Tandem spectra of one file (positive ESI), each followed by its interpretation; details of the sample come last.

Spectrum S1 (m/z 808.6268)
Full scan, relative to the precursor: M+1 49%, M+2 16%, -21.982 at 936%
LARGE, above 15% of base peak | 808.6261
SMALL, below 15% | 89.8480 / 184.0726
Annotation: The ion is C45H87NNaO9+. Another ion of the same compound would help confirm this. Eluted at 969 s. Collision energy 30.

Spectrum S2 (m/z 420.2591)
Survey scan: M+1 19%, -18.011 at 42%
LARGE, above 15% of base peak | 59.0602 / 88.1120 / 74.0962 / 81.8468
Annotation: Tentative composition C20H38NO8+. This scan alone may not settle the call. Some main peaks are unassigned, so the spectrum may be mixed. Eluted at 969 s. Collision energy 30.

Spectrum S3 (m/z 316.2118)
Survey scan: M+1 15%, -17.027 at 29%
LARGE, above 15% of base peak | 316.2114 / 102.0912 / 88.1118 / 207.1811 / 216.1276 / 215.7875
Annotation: The ion is C16H30NO5+. This scan alone may not settle the call. Eluted at 969 s. Collision energy 30.

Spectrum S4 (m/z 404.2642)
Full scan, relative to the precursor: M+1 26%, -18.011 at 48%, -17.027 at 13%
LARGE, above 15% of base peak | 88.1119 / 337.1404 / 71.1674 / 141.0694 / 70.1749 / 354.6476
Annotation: Tentative composition C20H38NO7+. Another ion of the same compound would help confirm this. (p = 0.70). Eluted at 969 s. Collision energy 30.
Fragment ions: m/z 88.1119 C5H14N+; m/z 141.0694 C11H9+

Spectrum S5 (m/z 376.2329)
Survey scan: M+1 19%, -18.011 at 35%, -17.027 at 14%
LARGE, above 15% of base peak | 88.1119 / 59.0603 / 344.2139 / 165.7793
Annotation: Tentative composition C18H34NO7+. This scan alone may not settle the call. Some main peaks are unassigned, so the spectrum may be mixed. Eluted at 969 s. Collision energy 30.

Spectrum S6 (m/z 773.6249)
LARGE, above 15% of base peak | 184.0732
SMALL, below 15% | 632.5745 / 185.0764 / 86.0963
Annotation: [M+H]+ of PC O-36:2, C44H86NO7P. The selected precursor is its M+1 isotope peak. (p = 0.92) The spectrum may be mixed. Eluted at 969 s. Collision energy 30.

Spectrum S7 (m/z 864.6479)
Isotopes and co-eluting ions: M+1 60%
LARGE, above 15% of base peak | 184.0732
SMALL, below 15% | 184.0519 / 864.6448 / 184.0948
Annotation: Ion C50H91NO8P+, likely [M+H]+ of C50H90NO8P; structure open. Likely class: Glycerophospholipids. (p = 0.89). Eluted at 968 s. Collision energy 30.
Fragment ions: m/z 184.0732 C5H15NO4P+; m/z 864.6448 C50H91NO8P+ (precursor)

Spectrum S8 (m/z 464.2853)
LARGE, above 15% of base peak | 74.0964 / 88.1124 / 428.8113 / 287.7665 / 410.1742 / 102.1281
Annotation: By mass alone: 88.1124 C5H14N+, 74.0964 C4H12N+. Formula candidates: C22H42NO9+ 0.58. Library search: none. The spectrum may be mixed. Eluted at 969 s. Collision energy 30.

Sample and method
Source: Caenorhabditis elegans
Acquired on: Thermo Orbitrap ID-X Tribrid
Material: whole worms (day 1 adults)
Genotype: osm-8(dr170) mutant
Medium: NGM plates with OP50, 51 mM NaCl
Method: positive mode lipidomics, C18
Time: day 1 adult
This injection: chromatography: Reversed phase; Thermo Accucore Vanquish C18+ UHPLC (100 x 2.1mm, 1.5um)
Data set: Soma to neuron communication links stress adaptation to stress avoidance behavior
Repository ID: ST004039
